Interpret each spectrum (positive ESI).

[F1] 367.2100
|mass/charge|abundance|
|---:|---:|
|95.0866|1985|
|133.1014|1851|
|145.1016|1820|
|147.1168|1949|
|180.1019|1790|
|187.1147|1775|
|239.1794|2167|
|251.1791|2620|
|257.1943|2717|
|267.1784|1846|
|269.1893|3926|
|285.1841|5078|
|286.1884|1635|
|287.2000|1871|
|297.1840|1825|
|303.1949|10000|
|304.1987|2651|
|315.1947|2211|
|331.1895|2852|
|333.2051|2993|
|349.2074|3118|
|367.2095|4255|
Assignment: Ion formula probably C20H31O6+. Retention 185 s.
Peak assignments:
- 367.2095 = C20H31O6+ (precursor)
- 331.1895 = C20H27O4+ (2 H2O lost)
- 303.1949 = C19H27O3+ (CH2O2 + H2O lost)
- 287.2000 = C19H27O2+ (CH4O4 lost)
- 285.1841 = C19H25O2+ (CH6O4 lost)
- 269.1893 = C19H25O+ (CH6O5 lost)
- 251.1791 = C19H23+
- 239.1794 = C18H23+
- 147.1168 = C11H15+
- 145.1016 = C11H13+
- 133.1014 = C10H13+
- 95.0866 = C7H11+

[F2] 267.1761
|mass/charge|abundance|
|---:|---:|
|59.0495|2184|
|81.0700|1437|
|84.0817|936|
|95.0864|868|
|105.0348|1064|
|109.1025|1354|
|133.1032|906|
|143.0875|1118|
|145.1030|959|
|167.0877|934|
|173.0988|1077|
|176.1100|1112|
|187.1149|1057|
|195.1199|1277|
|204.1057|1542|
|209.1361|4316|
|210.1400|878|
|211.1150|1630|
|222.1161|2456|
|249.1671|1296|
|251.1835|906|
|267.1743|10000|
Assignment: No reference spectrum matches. No confident formula. Neutral losses: H2O to 249.1671, C4H8 to 211.1150. Small ions: 95.0864 C7H11+, 81.0700 C6H9+, 59.0495 C3H7O+. Retention 182 s.

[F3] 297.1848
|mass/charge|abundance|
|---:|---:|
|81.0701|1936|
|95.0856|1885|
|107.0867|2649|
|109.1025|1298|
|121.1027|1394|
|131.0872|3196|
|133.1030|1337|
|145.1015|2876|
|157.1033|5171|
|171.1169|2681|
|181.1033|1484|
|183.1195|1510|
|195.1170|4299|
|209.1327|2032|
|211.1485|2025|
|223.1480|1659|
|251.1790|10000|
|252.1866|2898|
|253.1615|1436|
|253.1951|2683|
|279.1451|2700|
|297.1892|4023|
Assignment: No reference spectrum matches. No confident formula. Neutral losses: CO2 to 253.1951, CH2O2 to 251.1790. Small ions: 171.1169 C13H15+, 145.1015 C11H13+, 107.0867 C8H11+, 95.0856 C7H11+, 81.0701 C6H9+. Retention 181 s.

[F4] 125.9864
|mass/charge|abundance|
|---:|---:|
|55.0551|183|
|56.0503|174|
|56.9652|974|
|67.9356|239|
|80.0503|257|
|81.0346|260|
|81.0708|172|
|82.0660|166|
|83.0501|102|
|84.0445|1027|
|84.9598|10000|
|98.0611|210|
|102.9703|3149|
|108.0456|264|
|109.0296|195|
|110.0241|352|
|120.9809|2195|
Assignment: Probably not a sample metabolite as such: calcium adduct ion, CaC3H4NO2+. Retention 184 s.

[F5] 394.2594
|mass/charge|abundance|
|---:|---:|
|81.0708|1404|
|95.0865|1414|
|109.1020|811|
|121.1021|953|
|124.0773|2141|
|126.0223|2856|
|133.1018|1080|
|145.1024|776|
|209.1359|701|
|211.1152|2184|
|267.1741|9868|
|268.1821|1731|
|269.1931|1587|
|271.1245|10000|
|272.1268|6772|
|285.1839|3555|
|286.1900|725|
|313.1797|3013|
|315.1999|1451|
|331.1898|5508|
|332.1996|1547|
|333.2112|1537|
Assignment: C22H36NO5+; most likely C22H32O5 as [M+NH4]+. No structure assigned. Retention 197 s.
Peak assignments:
- 332.1996 = C20H28O4+•
- 331.1898 = C20H27O4+ (C2H9NO lost)
- 313.1797 = C20H25O3+ (C2H11NO2 lost)
- 285.1839 = C19H25O2+
- 268.1821 = C19H24O+•
- 267.1741 = C19H23O+
- 145.1024 = C11H13+
- 133.1018 = C10H13+
- 121.1021 = C9H13+
- 109.1020 = C8H13+
- 95.0865 = C7H11+
- 81.0708 = C6H9+

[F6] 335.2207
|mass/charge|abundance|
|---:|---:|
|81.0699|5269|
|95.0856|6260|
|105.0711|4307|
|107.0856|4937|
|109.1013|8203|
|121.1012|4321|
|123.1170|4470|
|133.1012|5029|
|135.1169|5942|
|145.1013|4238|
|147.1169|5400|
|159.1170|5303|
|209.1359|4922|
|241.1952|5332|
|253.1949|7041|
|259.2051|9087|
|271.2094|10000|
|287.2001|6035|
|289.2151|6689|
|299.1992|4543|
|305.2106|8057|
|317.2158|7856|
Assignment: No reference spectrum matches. No confident formula. Neutral losses: CH2O to 305.2106, 2 H2O to 299.1992, CH2O2 to 289.2151. Small ions: 159.1170 C12H15+, 147.1169 C11H15+, 145.1013 C11H13+, 135.1169 C10H15+, 133.1012 C10H13+, 123.1170 C9H15+, 121.1012 C9H13+, 109.1013 C8H13+, 107.0856 C8H11+, 105.0711 C8H9+, 95.0856 C7H11+, 81.0699 C6H9+. Retention 199 s.

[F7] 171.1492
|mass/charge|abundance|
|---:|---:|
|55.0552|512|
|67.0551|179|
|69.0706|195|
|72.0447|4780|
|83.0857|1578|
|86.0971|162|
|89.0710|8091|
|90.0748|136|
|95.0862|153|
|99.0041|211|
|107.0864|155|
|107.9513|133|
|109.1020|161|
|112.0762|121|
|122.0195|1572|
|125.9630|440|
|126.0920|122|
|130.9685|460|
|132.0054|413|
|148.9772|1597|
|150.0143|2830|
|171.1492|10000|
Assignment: [M+H]+ of C9H18N2O; best candidate, uncertain: 3-Cyclohexyl-1,1-dimethylurea, CN(C)C(=O)NC1CCCCC1. Class: Organic carbonic acids and derivatives. Retention 201 s.
Peak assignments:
- 171.1492 = C9H19N2O+ (precursor)
- 89.0710 = C3H9N2O+ (C6H10 lost)
- 83.0857 = C6H11+ (C3H8N2O lost)
- 72.0447 = C3H6NO+ (C6H13N lost)
- 55.0552 = C4H7+
Ranked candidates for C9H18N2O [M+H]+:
- 3-Cyclohexyl-1,1-dimethylurea, CN(C)C(=O)NC1CCCCC1 0.63
- something else 0.37

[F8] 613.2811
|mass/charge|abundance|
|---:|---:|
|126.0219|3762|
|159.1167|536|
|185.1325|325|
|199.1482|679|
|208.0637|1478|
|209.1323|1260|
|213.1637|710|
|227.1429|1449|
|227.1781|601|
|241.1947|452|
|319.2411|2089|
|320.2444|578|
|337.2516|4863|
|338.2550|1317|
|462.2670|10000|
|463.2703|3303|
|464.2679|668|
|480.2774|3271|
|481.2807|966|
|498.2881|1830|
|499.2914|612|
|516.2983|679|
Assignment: Tentatively 3-Sulfocholyltaurine, CC(CCC(=O)NCCS(=O)(=O)O)C1CCC2C3C(O)CC4CC(OS(=O)(=O)O)CCC4(C)C3CC(O)C12C or a related isomer (C26H45NO10S2, [M+NH4]+). Class: Steroids and steroid derivatives. Retention 193 s.
Peak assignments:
- 516.2983 = C26H46NO7S+ (H3NO3S lost)
- 480.2774 = C22H42NO10+
- 462.2670 = C22H40NO9+
- 241.1947 = C18H25+
- 227.1781 = C17H23+
- 227.1429 = C16H19O+
- 213.1637 = C16H21+
- 208.0637 = C7H14NO4S+
- 199.1482 = C15H19+
- 159.1167 = C12H15+
- 126.0219 = C2H8NO3S+
Ranked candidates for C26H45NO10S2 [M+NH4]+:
- 3-Sulfocholyltaurine, CC(CCC(=O)NCCS(=O)(=O)O)C1CCC2C3C(O)CC4CC(OS(=O)(=O)O)CCC4(C)C3CC(O)C12C 0.28
- CC(CCC(=O)NCCS(=O)(=O)O)C1CCC2C3C(OS(=O)(=O)O)CC4CC(O)CCC4(C)C3CC(O)C12C 0.14
- CC(CCC(=O)NCCS(=O)(=O)O)C1CCC2C3C(O)CC4CC(O)CCC4(C)C3CC(OS(=O)(=O)O)C12C (in silico) 0.03
- something else 0.55

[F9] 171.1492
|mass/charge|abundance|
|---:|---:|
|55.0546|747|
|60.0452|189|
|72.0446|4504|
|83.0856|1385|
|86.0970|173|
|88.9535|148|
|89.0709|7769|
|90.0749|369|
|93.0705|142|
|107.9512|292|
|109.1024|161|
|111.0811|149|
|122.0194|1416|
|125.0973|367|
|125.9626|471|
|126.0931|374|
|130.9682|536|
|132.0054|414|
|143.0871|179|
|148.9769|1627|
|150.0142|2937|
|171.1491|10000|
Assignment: [M+H]+ of C9H18N2O; best candidate, uncertain: 3-Cyclohexyl-1,1-dimethylurea, CN(C)C(=O)NC1CCCCC1. Retention 188 s.
Peak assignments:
- 171.1491 = C9H19N2O+ (precursor)
- 125.0973 = C8H13O+ (CH6N2 lost)
- 89.0709 = C3H9N2O+ (C6H10 lost)
- 83.0856 = C6H11+ (C3H8N2O lost)
- 72.0446 = C3H6NO+ (C6H13N lost)
- 55.0546 = C4H7+
Ranked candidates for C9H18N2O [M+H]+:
- 3-Cyclohexyl-1,1-dimethylurea, CN(C)C(=O)NC1CCCCC1 0.62
- something else 0.38

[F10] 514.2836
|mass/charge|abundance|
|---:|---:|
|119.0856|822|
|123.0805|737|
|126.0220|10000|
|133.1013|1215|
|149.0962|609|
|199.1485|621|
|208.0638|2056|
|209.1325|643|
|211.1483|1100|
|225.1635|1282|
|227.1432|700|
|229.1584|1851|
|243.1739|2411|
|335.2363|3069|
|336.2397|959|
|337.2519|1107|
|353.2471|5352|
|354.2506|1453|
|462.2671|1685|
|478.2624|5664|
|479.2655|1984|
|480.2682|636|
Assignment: Composition C26H44NO7S+; not identified further. A better scan would help confirm this. Retention 201 s.
Peak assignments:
- 478.2624 = C26H40NO5S+ (2 H2O lost)
- 353.2471 = C24H33O2+
- 337.2519 = C24H33O+
- 335.2363 = C24H31O+
- 243.1739 = C17H23O+
- 229.1584 = C16H21O+
- 227.1432 = C16H19O+
- 225.1635 = C17H21+
- 211.1483 = C16H19+
- 209.1325 = C16H17+
- 208.0638 = C7H14NO4S+
- 199.1485 = C15H19+
- 149.0962 = C10H13O+
- 133.1013 = C10H13+
- 126.0220 = C2H8NO3S+
- 123.0805 = C8H11O+
- 119.0856 = C9H11+

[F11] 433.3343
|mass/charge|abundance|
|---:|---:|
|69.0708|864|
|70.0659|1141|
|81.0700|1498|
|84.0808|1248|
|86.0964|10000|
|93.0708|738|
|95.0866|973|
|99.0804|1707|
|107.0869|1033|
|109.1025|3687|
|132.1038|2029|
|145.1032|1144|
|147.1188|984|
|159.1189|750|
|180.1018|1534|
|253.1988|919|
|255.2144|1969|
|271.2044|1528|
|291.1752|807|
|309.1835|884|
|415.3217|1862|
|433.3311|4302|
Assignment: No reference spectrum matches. No confident formula. Small ions: 95.0866 C7H11+, 93.0708 C7H9+, 86.0964 C5H12N+, 84.0808 C5H10N+, 81.0700 C6H9+, 70.0659 C4H8N+, 69.0708 C5H9+. Often a marker: 86.0964 (leucine or isoleucine immonium); isomers are possible. Retention 192 s.

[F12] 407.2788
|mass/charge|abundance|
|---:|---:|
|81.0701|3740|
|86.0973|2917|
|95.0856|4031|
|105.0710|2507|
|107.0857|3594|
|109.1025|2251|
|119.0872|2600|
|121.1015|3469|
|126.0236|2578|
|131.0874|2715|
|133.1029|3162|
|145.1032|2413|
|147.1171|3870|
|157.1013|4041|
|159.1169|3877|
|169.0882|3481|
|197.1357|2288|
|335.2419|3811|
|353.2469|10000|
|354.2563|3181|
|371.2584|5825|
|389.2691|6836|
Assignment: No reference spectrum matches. No confident formula. Neutral losses: H2O to 389.2691, 2 H2O to 371.2584, 3 H2O to 353.2469. Small ions: 159.1169 C12H15+, 157.1013 C12H13+, 147.1171 C11H15+, 121.1015 C9H13+, 107.0857 C8H11+, 105.0710 C8H9+, 95.0856 C7H11+, 86.0973 C5H12N+, 81.0701 C6H9+. Often a marker: 86.0973 (leucine or isoleucine immonium); isomers are possible. Retention 198 s.

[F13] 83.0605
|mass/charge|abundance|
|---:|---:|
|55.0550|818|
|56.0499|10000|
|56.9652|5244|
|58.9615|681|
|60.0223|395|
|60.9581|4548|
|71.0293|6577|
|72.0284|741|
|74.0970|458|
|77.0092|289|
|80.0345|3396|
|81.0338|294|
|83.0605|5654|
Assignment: Composition C4H7N2+; not identified further. A better scan would help confirm this. Some main peaks are unassigned, so the spectrum may be mixed. Retention 187 s.

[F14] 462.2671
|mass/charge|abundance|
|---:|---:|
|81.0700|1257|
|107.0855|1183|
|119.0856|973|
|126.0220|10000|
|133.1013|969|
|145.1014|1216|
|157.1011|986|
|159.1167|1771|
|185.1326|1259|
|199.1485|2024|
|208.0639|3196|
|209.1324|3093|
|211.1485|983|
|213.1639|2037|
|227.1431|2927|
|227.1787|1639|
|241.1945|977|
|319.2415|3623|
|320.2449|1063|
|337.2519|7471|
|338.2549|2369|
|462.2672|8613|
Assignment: Ion formula probably C26H40NO4S+. Retention 191 s.
Peak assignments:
- 462.2672 = C26H40NO4S+ (precursor)
- 337.2519 = C24H33O+
- 319.2415 = C24H31+
- 241.1945 = C18H25+
- 227.1787 = C17H23+
- 227.1431 = C16H19O+
- 213.1639 = C16H21+
- 211.1485 = C16H19+
- 209.1324 = C16H17+
- 208.0639 = C7H14NO4S+
- 199.1485 = C15H19+
- 185.1326 = C14H17+
- 159.1167 = C12H15+
- 157.1011 = C12H13+
- 145.1014 = C11H13+
- 133.1013 = C10H13+
- 126.0220 = C2H8NO3S+
- 119.0856 = C9H11+
- 107.0855 = C8H11+
- 81.0700 = C6H9+

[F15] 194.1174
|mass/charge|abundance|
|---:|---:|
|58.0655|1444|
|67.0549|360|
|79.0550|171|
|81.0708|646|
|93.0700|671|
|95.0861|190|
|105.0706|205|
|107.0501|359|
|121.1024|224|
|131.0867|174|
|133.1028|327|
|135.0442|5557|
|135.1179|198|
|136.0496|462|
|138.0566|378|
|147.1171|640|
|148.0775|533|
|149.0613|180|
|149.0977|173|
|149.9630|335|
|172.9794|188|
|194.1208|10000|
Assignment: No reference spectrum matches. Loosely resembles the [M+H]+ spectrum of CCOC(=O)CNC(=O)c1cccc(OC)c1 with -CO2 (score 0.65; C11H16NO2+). Candidate ion formulas, none certain: C11H16NO2+, score 0.77. The first would be C11H15NO2 as [M+H]+. Assuming C11H16NO2+: main product ions: 135.0442 C8H7O2+, 121.1024 C9H13+, 107.0501 C7H7O+, 93.0700 C7H9+, 81.0708 C6H9+, 67.0549 C5H7+, 58.0655 C3H8N+. Neutral losses: C3H9N to 135.0442. Retention 182 s.

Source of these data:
Organism: Mus musculus
Instrument: Q-Exactive
Preparation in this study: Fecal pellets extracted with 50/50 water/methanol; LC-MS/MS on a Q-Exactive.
This injection: medium: high-fat diet; dose: 8 weeks; time: collection 8; setting: In chamber; cage: 2; material: feces; treatment: intermittent hypoxia (IHH); genotype: LDLR knockout; extract: 50/50 water/methanol; latitude and longitude as deposited: 32.84 N, 117.26 W
Title: Mouse Fecal Metabolites
Keywords: Mouse, Fecal, Feces
